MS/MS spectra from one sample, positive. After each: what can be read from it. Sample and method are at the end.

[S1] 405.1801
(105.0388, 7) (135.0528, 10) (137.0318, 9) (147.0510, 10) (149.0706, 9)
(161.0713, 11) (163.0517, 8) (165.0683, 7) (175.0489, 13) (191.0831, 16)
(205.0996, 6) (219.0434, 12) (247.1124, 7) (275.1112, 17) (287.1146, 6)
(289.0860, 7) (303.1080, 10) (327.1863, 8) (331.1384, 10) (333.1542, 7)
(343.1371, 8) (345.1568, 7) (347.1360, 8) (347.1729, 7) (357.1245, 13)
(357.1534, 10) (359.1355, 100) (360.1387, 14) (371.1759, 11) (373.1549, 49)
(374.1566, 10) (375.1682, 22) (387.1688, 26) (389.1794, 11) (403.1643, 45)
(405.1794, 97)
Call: Tentative composition C24H25N2O4+. This scan alone may not settle the call. RT 0.7 min.

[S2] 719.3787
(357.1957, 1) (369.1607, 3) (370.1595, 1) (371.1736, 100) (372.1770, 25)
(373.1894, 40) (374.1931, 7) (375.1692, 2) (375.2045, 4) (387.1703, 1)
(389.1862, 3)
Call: Tentative formulas, best first: C34H59N2O12S+, score 0.15. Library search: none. RT 1.1 min.

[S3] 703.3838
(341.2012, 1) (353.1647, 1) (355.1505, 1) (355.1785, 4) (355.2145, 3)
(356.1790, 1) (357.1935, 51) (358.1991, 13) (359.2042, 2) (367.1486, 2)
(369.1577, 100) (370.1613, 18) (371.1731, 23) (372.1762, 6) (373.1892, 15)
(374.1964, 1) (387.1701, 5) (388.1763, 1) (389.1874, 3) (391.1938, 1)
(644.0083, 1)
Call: Tentative formulas, best first: C34H59N2O11S+, score 0.14. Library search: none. RT 1.7 min.

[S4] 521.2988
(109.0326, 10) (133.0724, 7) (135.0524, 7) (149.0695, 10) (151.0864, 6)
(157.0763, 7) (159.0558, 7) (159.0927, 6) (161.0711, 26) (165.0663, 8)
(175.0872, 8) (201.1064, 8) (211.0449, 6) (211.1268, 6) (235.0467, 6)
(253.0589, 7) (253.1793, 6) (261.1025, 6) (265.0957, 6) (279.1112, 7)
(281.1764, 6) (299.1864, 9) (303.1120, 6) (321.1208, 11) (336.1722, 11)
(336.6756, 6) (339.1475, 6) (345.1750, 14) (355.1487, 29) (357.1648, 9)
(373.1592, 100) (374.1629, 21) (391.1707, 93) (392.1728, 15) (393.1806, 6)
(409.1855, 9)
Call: By mass alone: 157.0763 C10H9N2+, 151.0864 C8H11N2O+. No confident formula. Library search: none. RT 3.2 min.

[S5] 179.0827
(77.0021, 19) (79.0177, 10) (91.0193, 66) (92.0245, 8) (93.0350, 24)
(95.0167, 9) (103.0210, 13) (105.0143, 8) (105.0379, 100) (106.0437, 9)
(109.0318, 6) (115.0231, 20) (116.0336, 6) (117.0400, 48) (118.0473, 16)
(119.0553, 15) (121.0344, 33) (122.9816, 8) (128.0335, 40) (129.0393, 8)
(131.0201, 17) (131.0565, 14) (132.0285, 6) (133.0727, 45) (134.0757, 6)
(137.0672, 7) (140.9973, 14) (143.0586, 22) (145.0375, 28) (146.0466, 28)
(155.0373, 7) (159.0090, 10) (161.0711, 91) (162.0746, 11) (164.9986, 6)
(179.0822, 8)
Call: Losses from the precursor: H2O to 161.0711. By mass alone: 79.0177 C5H3O+. No confident formula. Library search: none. RT 4.5 min.

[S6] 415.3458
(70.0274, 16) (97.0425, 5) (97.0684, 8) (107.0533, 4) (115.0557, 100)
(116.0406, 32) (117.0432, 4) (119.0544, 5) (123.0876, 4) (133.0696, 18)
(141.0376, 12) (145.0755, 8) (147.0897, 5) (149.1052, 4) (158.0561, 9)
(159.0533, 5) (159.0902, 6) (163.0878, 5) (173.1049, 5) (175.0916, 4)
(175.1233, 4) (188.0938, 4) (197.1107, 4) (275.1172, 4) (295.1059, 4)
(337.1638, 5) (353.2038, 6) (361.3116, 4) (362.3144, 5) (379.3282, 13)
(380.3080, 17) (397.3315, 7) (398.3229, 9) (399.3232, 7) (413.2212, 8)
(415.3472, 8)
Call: Losses from the precursor: H2O + NH3 to 380.3080. No confident formula. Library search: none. RT 5.3 min.

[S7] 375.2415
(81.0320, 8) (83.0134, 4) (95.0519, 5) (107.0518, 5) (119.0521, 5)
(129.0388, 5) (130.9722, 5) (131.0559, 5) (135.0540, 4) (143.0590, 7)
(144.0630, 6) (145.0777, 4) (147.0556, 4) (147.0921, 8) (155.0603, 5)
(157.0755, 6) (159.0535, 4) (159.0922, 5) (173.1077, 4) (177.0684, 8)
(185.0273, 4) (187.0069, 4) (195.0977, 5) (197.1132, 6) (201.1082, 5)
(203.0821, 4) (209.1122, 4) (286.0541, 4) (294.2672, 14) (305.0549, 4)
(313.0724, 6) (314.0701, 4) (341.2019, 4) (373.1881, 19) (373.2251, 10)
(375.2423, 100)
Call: By mass alone: 173.1077 C11H13N2+, 157.0755 C10H9N2+. No confident formula. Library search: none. RT 5.9 min.

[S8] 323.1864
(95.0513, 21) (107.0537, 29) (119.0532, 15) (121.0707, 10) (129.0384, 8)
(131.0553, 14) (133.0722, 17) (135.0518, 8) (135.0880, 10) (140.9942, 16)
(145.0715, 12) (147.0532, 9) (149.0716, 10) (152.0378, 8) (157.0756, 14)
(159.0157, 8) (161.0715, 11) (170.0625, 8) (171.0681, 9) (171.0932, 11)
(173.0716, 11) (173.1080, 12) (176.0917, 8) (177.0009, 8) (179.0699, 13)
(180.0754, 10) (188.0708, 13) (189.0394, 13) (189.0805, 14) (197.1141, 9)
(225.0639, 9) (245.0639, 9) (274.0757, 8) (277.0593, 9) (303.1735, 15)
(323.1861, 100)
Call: By mass alone: 157.0756 C10H9N2+. No confident formula. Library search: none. RT 6.8 min.

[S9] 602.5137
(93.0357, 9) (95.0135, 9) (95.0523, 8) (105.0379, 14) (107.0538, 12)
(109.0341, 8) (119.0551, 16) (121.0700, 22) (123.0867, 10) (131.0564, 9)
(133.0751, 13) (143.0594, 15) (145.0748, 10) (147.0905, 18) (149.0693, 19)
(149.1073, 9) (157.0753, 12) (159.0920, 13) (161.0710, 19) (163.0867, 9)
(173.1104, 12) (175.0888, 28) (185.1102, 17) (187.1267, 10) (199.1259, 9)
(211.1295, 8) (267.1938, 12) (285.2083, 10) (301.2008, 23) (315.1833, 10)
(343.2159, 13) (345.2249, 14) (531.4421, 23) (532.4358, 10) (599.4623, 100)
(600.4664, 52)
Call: By mass alone: 149.1073 C9H13N2+. No confident formula. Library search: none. RT 10.1 min.

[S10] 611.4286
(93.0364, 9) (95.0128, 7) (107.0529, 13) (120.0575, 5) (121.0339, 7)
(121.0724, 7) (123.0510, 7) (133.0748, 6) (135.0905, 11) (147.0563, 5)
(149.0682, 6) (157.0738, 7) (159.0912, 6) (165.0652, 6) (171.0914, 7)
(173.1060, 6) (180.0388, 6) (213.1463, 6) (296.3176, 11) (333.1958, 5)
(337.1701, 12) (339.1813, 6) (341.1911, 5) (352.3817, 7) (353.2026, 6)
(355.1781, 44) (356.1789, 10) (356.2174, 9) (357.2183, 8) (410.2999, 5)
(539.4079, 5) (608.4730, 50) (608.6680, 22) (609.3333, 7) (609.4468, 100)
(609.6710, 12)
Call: By mass alone: 171.0914 C11H11N2+, 95.0128 C5H3O2+. No confident formula. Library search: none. RT 10.2 min.

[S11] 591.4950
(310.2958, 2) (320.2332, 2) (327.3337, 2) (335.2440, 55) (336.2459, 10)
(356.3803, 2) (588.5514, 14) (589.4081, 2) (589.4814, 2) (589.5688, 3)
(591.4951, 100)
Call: Tentative formulas, best first: C32H67N2O7+, score 0.11. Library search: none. RT 11.9 min.

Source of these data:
Organism or sample type: Sarcophyton glaucum
Mass spectrometer: maXis
Sample: material: soft coral tissue, dried; genotype: clade D; extract: dichloromethane-methanol (1:1); latitude and longitude as deposited: 7.21 N, 134.38 E; method: C18 reverse phase, ESI positive, maXis
Data set: Sarcophyton coral samples from Palau
Accession: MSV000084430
